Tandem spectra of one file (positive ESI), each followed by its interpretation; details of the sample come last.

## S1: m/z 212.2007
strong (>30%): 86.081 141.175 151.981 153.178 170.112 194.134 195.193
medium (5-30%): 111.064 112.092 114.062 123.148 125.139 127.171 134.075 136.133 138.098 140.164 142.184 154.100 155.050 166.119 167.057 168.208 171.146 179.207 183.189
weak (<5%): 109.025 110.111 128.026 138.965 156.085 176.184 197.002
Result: Ion formula probably C13H26NO+. Some main peaks are unassigned, so the spectrum may be mixed. Elutes at 87.7 min.

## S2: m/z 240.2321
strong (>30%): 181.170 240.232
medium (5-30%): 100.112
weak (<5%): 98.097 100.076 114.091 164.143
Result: Ion formula probably C15H30NO+. Elutes at 87.9 min.

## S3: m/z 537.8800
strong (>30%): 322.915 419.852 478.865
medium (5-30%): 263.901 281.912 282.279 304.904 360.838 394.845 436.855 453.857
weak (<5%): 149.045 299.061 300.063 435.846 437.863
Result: Reads as inorganic or metal-containing ion. (p = 0.80). Elutes at 88.0 min.

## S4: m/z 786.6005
strong (>30%): 184.024 [C7H6NO5+]
medium (5-30%): 768.878
weak (<5%): 728.781 767.921
Result: Ion formula probably C44H85NO8P+. A better scan would help confirm this. (p = 0.76). Elutes at 88.0 min.

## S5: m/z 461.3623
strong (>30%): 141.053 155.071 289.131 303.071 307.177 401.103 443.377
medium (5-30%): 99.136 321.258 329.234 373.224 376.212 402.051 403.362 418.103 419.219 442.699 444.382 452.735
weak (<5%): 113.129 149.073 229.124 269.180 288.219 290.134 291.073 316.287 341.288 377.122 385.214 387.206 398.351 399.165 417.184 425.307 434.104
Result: Ion formula probably C29H49O4+. A better scan would help confirm this. Some main peaks are unassigned, so the spectrum may be mixed. Elutes at 88.1 min.

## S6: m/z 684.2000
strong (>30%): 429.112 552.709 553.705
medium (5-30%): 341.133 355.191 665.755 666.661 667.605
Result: Reads as siloxane background ion. A better scan would help confirm this. (p = 0.93). Elutes at 88.1 min.

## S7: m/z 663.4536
strong (>30%): 495.265 [C30H40O4P+] 551.328 [C34H48O4P+]
medium (5-30%): 439.203 [C26H32O4P+] 607.391 [C38H56O4P+]
Result: Likely Tris(2,4-di-tert-butylphenyl)phosphate, CC(C)(C)c1ccc(OP(=O)(Oc2ccc(C(C)(C)C)cc2C(C)(C)C)Oc2ccc(C(C)(C)C)cc2C(C)(C)C)c(C(C)(C)C)c1 (C42H63O4P, [M+H]+). Class: Organic phosphoric acids and derivatives. (p = 0.80). Elutes at 88.2 min.
Ranked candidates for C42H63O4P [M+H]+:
  Tris(2,4-di-tert-butylphenyl)phosphate, CC(C)(C)c1ccc(OP(=O)(Oc2ccc(C(C)(C)C)cc2C(C)(C)C)Oc2ccc(C(C)(C)C)cc2C(C)(C)C)c(C(C)(C)C)c1 0.80
  tris(3,5-ditert-butylphenyl) phosphate, CC(C)(C)c1cc(OP(=O)(Oc2cc(C(C)(C)C)cc(C(C)(C)C)c2)Oc2cc(C(C)(C)C)cc(C(C)(C)C)c2)cc(C(C)(C)C)c1 0.04
  none of these 0.16

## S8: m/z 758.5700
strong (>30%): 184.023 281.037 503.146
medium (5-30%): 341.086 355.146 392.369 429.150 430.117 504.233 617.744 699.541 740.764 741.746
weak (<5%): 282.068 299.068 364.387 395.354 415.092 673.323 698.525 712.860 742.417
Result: Ion formula probably C42H81NO8P+. Elutes at 88.2 min.

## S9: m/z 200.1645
strong (>30%): 116.107 [C6H14NO+] 139.123 140.126 158.117 [C8H16NO2+] 200.165 [precursor]
medium (5-30%): 97.076 98.096 [C6H12N+] 140.107 [C8H14NO+]
Result: Ion C11H22NO2+, likely [M+H]+ of C11H21NO2; structure open. (p = 0.74). Elutes at 88.5 min.

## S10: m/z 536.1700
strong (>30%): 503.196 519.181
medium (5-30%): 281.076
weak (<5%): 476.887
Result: Reads as siloxane background ion. A better scan would help confirm this. (p = 0.93). Elutes at 88.8 min.

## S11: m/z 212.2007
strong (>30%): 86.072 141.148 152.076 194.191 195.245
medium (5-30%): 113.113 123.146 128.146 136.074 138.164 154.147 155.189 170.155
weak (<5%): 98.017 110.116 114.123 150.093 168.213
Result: Ion formula probably C13H26NO+. Some main peaks are unassigned, so the spectrum may be mixed. Elutes at 88.8 min.

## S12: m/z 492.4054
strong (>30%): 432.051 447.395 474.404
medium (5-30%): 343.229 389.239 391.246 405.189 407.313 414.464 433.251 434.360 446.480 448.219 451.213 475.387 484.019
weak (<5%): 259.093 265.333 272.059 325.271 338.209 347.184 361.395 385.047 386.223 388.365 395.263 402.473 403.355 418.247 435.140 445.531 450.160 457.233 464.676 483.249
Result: Ion formula probably C30H54NO4+. A better scan would help confirm this. Some main peaks are unassigned, so the spectrum may be mixed. Elutes at 88.9 min.

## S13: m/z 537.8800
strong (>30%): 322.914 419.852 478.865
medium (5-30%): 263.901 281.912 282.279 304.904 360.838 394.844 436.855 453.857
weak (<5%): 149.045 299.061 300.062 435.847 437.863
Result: Reads as inorganic or metal-containing ion. (p = 0.80). Elutes at 89.1 min.

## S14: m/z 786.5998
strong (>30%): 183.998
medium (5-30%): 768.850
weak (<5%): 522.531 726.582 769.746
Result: Ion formula probably C44H85NO8P+. Some main peaks are unassigned, so the spectrum may be mixed. Elutes at 89.2 min.

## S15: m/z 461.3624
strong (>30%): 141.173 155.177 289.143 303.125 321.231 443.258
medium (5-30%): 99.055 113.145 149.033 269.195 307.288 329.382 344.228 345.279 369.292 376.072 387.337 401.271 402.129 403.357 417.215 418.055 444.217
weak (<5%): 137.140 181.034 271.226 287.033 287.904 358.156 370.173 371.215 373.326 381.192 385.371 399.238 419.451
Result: Ion formula probably C29H49O4+. A better scan would help confirm this. Some main peaks are unassigned, so the spectrum may be mixed. Elutes at 89.2 min.

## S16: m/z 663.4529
strong (>30%): 495.265 [C30H40O4P+] 551.328 [C34H48O4P+]
medium (5-30%): 439.203 [C26H32O4P+] 607.391 [C38H56O4P+]
Result: Likely Tris(2,4-di-tert-butylphenyl)phosphate, CC(C)(C)c1ccc(OP(=O)(Oc2ccc(C(C)(C)C)cc2C(C)(C)C)Oc2ccc(C(C)(C)C)cc2C(C)(C)C)c(C(C)(C)C)c1 (C42H63O4P, [M+H]+). Class: Organic phosphoric acids and derivatives. (p = 0.80). Elutes at 89.3 min.
Ranked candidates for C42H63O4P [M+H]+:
  Tris(2,4-di-tert-butylphenyl)phosphate, CC(C)(C)c1ccc(OP(=O)(Oc2ccc(C(C)(C)C)cc2C(C)(C)C)Oc2ccc(C(C)(C)C)cc2C(C)(C)C)c(C(C)(C)C)c1 0.80
  tris(3,5-ditert-butylphenyl) phosphate, CC(C)(C)c1cc(OP(=O)(Oc2cc(C(C)(C)C)cc(C(C)(C)C)c2)Oc2cc(C(C)(C)C)cc(C(C)(C)C)c2)cc(C(C)(C)C)c1 0.04
  none of these 0.16

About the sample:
Species: Homo sapiens
Acquired on: LTQ Orbitrap Velos
This injection: time: 12 h; material: primary human airway epithelial cells; treatment: icMERS-CoV infection; extract: MPLEx chloroform/methanol, lipid phase; method: lipidomics, positive mode, LC-MS/MS, LTQ Orbitrap Velos
Study: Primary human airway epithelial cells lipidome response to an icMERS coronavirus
